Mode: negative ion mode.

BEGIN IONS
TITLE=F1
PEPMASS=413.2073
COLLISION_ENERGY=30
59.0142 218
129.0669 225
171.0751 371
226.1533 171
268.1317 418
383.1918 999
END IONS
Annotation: Ion formula probably C23H29N2O5-. RT 4.5 min.

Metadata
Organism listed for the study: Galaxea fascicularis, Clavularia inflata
Acquired on: ABI Sciex 6600 TripleTOF
Preparation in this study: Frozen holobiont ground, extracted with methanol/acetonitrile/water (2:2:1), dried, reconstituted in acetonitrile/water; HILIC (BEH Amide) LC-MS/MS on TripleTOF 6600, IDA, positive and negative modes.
Treatment: heat stress (33 °C)
Material: whole coral holobiont
Time: 72 h
Method: HILIC, negative mode
Sample: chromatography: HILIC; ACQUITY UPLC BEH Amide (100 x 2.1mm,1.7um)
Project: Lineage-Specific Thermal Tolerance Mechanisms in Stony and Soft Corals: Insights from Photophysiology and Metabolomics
